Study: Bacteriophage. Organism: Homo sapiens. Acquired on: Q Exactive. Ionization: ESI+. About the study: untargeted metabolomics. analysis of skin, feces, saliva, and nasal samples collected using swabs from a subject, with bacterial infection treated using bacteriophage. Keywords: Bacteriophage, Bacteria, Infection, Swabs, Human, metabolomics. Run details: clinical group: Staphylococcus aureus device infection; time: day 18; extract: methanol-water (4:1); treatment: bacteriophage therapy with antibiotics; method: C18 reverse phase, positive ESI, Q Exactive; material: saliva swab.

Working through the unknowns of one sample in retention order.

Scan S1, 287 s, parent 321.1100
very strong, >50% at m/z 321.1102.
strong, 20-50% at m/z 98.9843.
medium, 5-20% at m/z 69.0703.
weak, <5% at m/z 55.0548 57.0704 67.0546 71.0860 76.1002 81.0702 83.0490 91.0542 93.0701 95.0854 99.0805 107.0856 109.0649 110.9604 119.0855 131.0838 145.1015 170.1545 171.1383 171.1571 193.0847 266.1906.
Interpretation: Tentative composition C18H18NaO4+. Confidence 0.74.
Annotated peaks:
55.0548 C4H7+
57.0704 C4H9+
67.0546 C5H7+
69.0703 C5H9+
71.0860 C5H11+
81.0702 C6H9+
83.0490 C5H7O+
91.0542 C7H7+
93.0701 C7H9+
95.0854 C7H11+
99.0805 C6H11O+
107.0856 C8H11+
109.0649 C7H9O+
119.0855 C9H11+
145.1015 C11H13+
321.1102 precursor

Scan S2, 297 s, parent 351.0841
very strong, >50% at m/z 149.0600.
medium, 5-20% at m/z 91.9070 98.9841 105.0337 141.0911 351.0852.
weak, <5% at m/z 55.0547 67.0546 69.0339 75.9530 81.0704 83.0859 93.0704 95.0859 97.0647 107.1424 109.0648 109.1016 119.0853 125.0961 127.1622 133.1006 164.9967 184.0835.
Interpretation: Tentative composition C18H16NaO6+. Confidence 0.57.
Annotated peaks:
105.0337 C7H5O+
149.0600 C9H9O2+
351.0852 precursor

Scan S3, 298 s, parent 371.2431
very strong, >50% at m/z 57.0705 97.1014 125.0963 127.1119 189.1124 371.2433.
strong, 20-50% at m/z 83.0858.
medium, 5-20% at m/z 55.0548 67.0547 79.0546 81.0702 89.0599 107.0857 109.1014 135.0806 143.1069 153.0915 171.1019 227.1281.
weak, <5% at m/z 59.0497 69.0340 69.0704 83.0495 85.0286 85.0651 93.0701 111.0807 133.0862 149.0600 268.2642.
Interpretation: Tentative composition C20H35O6+. Confidence 0.88.
Annotated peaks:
55.0548 C4H7+
57.0705 C4H9+
67.0547 C5H7+
69.0340 C4H5O+
79.0546 C6H7+
81.0702 C6H9+
83.0858 C6H11+
89.0599 C4H9O2+
97.1014 C7H13+
107.0857 C8H11+
109.1014 C8H13+
125.0963 C8H13O+
127.1119 C8H15O+
135.0806 C9H11O+
143.1069 C8H15O2+
153.0915 C9H13O2+
171.1019 C9H15O3+
189.1124 C9H17O4+
227.1281 C12H19O4+
371.2433 precursor

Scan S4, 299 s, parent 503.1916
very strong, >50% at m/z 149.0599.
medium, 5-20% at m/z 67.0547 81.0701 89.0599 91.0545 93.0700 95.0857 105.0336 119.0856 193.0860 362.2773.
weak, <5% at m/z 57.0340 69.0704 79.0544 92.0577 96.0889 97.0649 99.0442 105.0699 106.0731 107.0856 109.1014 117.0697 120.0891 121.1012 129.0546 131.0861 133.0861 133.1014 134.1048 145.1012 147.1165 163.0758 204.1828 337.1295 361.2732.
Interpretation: C26H31O10+; most likely C26H30O10 as [M+H]+. No structure assigned. Confidence 0.77.
Candidates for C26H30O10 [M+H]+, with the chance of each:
O=C(CCC(=O)OCCOCCOC(=O)c1ccccc1)OCCOCCOC(=O)c1ccccc1 (in silico), p=0.16
something else, p=0.84
Annotated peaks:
67.0547 C5H7+
79.0544 C6H7+
81.0701 C6H9+
89.0599 C4H9O2+
91.0545 C7H7+
93.0700 C7H9+
95.0857 C7H11+
99.0442 C5H7O2+
105.0336 C7H5O+
119.0856 C9H11+
133.0861 C6H13O3+
149.0599 C9H9O2+
193.0860 C11H13O3+

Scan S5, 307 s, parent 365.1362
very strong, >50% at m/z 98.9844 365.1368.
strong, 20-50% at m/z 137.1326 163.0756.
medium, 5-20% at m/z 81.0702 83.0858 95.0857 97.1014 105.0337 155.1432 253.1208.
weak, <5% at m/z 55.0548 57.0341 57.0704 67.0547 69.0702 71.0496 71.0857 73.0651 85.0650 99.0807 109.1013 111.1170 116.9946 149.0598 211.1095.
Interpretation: Tentative composition C15H26O8P+. Confidence 0.56.
Candidates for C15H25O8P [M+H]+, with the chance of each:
CC(C)=CCCC(C)=CCOP(=O)(O)OCC(COC=O)OC=O, p=0.32
something else, p=0.68
Annotated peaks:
57.0341 C3H5O+
81.0702 C6H9+
83.0858 C6H11+
95.0857 C7H11+
97.1014 C7H13+
98.9844 H4O4P+
105.0337 C7H5O+
137.1326 C10H17+
155.1432 C10H19O+
163.0756 C10H11O2+
253.1208 C10H22O5P+
365.1368 precursor

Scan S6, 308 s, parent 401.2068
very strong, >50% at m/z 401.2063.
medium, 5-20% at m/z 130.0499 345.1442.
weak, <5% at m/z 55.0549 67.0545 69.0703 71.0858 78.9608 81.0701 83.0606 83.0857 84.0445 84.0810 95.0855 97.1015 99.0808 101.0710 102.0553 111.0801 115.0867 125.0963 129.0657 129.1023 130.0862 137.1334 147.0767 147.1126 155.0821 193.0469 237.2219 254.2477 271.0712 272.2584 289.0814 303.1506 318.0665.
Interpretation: Losses from the precursor: C4H8 to 345.1442. Ranked ion formulas (unconfirmed): C22H29N2O5+ (97% of fragment height). If right, neutral C22H28N2O5, [M+H]+. Under C22H29N2O5+: assigned ions: 345.1442 C18H21N2O5+, 303.1506 C20H19N2O+, 289.0814 C14H13N2O5+, 271.0712 C14H11N2O4+, 147.1126 C6H15N2O2+, 147.0767 C5H11N2O3+, 137.1334 C10H17+, 130.0862 C6H12NO2+, 130.0499 C5H8NO3+, 129.1023 C6H13N2O+, 129.0657 C5H9N2O2+, 125.0963 C8H13O+, 115.0867 C5H11N2O+, 111.0801 C7H11O+, 102.0553 C4H8NO2+, 101.0710 C4H9N2O+, 99.0808 C6H11O+, 97.1015 C7H13+, 95.0855 C7H11+, 84.0810 C5H10N+, 84.0445 C4H6NO+, 83.0857 C6H11+, 83.0606 C4H7N2+, 81.0701 C6H9+, 69.0703 C5H9+, 67.0545 C5H7+, 55.0549 C4H7+. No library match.

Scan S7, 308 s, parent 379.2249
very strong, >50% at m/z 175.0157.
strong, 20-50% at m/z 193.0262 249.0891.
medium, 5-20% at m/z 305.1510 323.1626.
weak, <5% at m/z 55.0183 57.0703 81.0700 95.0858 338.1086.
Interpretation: Ranked ion formulas (unconfirmed): C18H36O6P+ (96% of fragment height). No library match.

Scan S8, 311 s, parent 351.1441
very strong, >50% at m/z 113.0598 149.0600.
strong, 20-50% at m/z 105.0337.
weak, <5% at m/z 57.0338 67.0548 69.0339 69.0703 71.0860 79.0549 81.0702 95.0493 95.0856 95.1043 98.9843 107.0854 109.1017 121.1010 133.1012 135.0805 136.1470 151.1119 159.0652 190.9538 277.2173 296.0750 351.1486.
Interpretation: C18H23O7+; most likely C18H22O7 as [M+H]+. No structure assigned. Likely class: Benzene and substituted derivatives. Confidence 0.85.
Candidates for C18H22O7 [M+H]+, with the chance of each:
C=C(C)C(=O)OCCOC(=O)CCOCCOC(=O)c1ccccc1 (in silico), p=0.11
C=C(C)C(=O)OCCOCCOCCOC(=O)C(=O)c1ccccc1, p=0.07
something else, p=0.82
Annotated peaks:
105.0337 C7H5O+
113.0598 C6H9O2+
149.0600 C9H9O2+

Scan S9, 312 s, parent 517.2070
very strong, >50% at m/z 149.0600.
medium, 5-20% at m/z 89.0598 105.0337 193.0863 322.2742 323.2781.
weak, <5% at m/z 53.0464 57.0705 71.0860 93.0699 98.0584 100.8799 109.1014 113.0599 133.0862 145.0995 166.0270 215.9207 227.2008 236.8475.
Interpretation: Tentative composition C27H33O10+. Likely class: Benzene and substituted derivatives. Confidence 0.90.
Candidates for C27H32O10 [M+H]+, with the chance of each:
O=C(CCCC(=O)OCCOCCOC(=O)c1ccccc1)OCCOCCOC(=O)c1ccccc1 (in silico), p=0.15
CC(C)(C(=O)OCCOCCOC(=O)c1ccccc1)C(=O)OCCOCCOC(=O)c1ccccc1 (in silico), p=0.03
something else, p=0.82
Annotated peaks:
89.0598 C4H9O2+
105.0337 C7H5O+
149.0600 C9H9O2+
193.0863 C11H13O3+

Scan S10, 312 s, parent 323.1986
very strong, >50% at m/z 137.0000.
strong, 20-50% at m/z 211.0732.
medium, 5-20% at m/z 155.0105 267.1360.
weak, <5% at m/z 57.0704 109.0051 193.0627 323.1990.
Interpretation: Likely butyl 3-dibutoxyphosphorylpropanoate, CCCCOC(=O)CCP(=O)(OCCCC)OCCCC (C15H31O5P, [M+H]+). Likely class: Organic phosphonic acids and derivatives. Confidence 0.73.
Candidates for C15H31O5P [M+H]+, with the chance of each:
butyl 3-dibutoxyphosphorylpropanoate, CCCCOC(=O)CCP(=O)(OCCCC)OCCCC, p=0.73
something else, p=0.27
Annotated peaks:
137.0000 C3H6O4P+
155.0105 C3H8O5P+
193.0627 C7H14O4P+
211.0732 C7H16O5P+
267.1360 C11H24O5P+ (loss of C4H8)
323.1990 precursor

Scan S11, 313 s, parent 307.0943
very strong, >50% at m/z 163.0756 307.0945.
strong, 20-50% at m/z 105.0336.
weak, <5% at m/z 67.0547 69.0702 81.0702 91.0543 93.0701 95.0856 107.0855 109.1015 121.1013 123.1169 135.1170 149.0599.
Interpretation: Tentatively CC(COC(=O)c1ccccc1)OC(=O)c1ccccc1 (C17H16O4, [M+Na]+). Likely class: Benzene and substituted derivatives. Confidence 0.56.
Candidates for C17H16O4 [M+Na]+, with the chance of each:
CC(COC(=O)c1ccccc1)OC(=O)c1ccccc1, p=0.56
3-benzoyloxypropyl benzoate, O=C(OCCCOC(=O)c1ccccc1)c1ccccc1, p=0.18
something else, p=0.26
Annotated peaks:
105.0336 C7H5O+
149.0599 C9H9O2+
163.0756 C10H11O2+
307.0945 precursor

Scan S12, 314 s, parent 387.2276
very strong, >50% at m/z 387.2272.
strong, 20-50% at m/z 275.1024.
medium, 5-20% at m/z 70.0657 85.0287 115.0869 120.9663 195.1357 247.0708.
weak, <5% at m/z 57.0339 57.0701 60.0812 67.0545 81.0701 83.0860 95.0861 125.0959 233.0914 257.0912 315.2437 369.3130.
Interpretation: By mass alone: 125.0959 C8H13O+, 115.0869 C5H11N2O+, 95.0861 C7H11+, 85.0287 C4H5O2+, 83.0860 C6H11+, 81.0701 C6H9+, 70.0657 C4H8N+, 67.0545 C5H7+, 60.0812 C3H10N+, 57.0339 C3H5O+. No confident formula. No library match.

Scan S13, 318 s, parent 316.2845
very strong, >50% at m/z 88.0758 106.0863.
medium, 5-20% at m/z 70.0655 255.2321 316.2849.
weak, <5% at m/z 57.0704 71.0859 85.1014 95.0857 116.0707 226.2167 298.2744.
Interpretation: [M+H]+ of C18H37NO3; probably N,N-bis(2-hydroxyethyl)tetradecanamide, CCCCCCCCCCCCCC(=O)N(CCO)CCO or a near isomer. Likely class: Fatty Acyls. Confidence 0.73.
Candidates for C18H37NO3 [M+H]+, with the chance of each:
N,N-bis(2-hydroxyethyl)tetradecanamide, CCCCCCCCCCCCCC(=O)N(CCO)CCO, p=0.73
something else, p=0.27
Annotated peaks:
70.0655 C4H8N+
88.0758 C4H10NO+
106.0863 C4H12NO2+
255.2321 C16H31O2+ (loss of C2H7NO)
316.2849 precursor

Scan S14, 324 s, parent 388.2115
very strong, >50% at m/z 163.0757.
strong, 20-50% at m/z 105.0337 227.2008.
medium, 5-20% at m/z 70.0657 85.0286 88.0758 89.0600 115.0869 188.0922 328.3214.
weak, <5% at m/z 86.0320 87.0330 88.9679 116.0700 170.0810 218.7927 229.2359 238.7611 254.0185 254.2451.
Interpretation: Tentative composition C22H30NO5+. Confidence 0.62.
Annotated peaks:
70.0657 C4H8N+
85.0286 C4H5O2+
88.0758 C4H10NO+
105.0337 C7H5O+
116.0700 C5H10NO2+
163.0757 C10H11O2+
188.0922 C8H14NO4+

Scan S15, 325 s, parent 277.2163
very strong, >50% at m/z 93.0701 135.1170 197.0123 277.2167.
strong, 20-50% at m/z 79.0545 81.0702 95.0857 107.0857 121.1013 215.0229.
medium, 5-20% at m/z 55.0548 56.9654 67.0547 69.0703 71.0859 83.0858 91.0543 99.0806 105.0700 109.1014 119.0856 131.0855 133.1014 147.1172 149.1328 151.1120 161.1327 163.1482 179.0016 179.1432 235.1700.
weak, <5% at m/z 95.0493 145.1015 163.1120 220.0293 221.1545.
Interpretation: Ion formula C18H29O2+; adduct and structure open. Confidence 1.00.
Annotated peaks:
55.0548 C4H7+
67.0547 C5H7+
69.0703 C5H9+
71.0859 C5H11+
79.0545 C6H7+
81.0702 C6H9+
83.0858 C6H11+
91.0543 C7H7+
93.0701 C7H9+
95.0493 C6H7O+
95.0857 C7H11+
99.0806 C6H11O+
105.0700 C8H9+
107.0857 C8H11+
109.1014 C8H13+
119.0856 C9H11+
121.1013 C9H13+
131.0855 C10H11+
133.1014 C10H13+
135.1170 C10H15+
145.1015 C11H13+
147.1172 C11H15+
149.1328 C11H17+
151.1120 C10H15O+
161.1327 C12H17+
163.1120 C11H15O+
163.1482 C12H19+
179.1432 C12H19O+ (loss of C6H10O)
221.1545 C14H21O2+ (loss of C4H8)
235.1700 C15H23O2+ (loss of C3H6)
277.2167 precursor

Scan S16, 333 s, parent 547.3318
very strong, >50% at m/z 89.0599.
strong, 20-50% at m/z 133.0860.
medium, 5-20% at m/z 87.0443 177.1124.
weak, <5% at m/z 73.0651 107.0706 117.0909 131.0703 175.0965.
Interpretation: [M+H]+ of C24H50O13; probably dodecaethylene glycol, OCCOCCOCCOCCOCCOCCOCCOCCOCCOCCOCCOCCO or a near isomer. Likely class: Organooxygen compounds. Confidence 0.82.
Candidates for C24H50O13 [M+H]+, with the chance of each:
dodecaethylene glycol, OCCOCCOCCOCCOCCOCCOCCOCCOCCOCCOCCOCCO, p=0.42
something else, p=0.58
Annotated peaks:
87.0443 C4H7O2+
89.0599 C4H9O2+
133.0860 C6H13O3+
177.1124 C8H17O4+
